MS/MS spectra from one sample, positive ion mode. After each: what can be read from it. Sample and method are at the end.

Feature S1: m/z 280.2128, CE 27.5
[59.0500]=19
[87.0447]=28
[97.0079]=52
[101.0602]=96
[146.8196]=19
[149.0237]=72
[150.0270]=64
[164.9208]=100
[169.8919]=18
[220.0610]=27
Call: No confident formula. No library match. The spectrum may be mixed. RT 2000 s.

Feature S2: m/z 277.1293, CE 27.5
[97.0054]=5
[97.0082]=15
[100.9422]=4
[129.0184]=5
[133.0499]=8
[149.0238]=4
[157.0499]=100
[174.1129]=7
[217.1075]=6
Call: Likely Triethyl citrate, CCOC(=O)CC(O)(CC(=O)OCC)C(=O)OCC (C12H20O7, [M+H]+). Likely class: Carboxylic acids and derivatives. RT 2000 s.
Peak formulas, by exact mass: 217.1075 C10H17O5+; 157.0499 C7H9O4+; 149.0238 C8H5O3+; 133.0499 C5H9O4+; 129.0184 C5H5O4+
Structure candidates for C12H20O7 [M+H]+, most likely first: Triethyl citrate, CCOC(=O)CC(O)(CC(=O)OCC)C(=O)OCC (0.84); not listed (0.16)

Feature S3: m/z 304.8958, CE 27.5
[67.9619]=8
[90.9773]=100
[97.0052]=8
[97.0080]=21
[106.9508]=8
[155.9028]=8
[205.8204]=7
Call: Reads as inorganic or metal-containing ion. This scan alone may not settle the call. RT 2000 s.

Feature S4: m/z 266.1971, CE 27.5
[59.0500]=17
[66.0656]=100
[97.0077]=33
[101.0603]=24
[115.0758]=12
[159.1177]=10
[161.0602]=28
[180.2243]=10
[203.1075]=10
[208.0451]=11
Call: No confident formula. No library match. The spectrum may be mixed. RT 2001 s.

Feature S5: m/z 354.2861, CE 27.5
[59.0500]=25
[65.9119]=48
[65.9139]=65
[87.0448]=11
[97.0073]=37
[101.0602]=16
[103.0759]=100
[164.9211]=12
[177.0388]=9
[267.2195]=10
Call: Low-mass fragments fit 103.0759 C5H11O2+, 101.0602 C5H9O2+, 87.0448 C4H7O2+. No confident formula. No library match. RT 2001 s.

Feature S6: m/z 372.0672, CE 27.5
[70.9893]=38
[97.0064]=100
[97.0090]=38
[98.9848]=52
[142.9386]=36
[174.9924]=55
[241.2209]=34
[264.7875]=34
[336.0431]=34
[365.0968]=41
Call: Reads as inorganic or metal-containing ion. This scan alone may not settle the call. RT 2001 s.

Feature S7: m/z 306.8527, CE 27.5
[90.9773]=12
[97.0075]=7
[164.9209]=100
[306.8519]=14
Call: Reads as inorganic or metal-containing ion. RT 2002 s.

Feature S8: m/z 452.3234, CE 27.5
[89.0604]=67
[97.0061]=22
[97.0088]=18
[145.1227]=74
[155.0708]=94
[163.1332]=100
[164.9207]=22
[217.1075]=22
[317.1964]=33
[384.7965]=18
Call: Tentatively Bis[2-(2-butoxyethoxy)ethyl] hexandioate, CCCCOCCOCCOC(=O)CCCCC(=O)OCCOCCOCCCC (C22H42O8, [M+NH4]+). RT 2002 s.
Peak formulas, by exact mass: 217.1075 C10H17O5+; 163.1332 C8H19O3+; 155.0708 C8H11O3+; 145.1227 C8H17O2+; 89.0604 C4H9O2+
Structure candidates for C22H42O8 [M+NH4]+, most likely first: Bis[2-(2-butoxyethoxy)ethyl] hexandioate, CCCCOCCOCCOC(=O)CCCCC(=O)OCCOCCOCCCC (0.67); not listed (0.33)

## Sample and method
Organism: Homo sapiens
Acquired on: Thermo Q Exactive Orbitrap
Sample: material: Adipocyte spheroids; treatment: adipogenic differentiation cocktail; time: day 6; strain: TERT-hWA; method: hexane phase; reversed phase C18; positive mode; extract: hexane phase
Data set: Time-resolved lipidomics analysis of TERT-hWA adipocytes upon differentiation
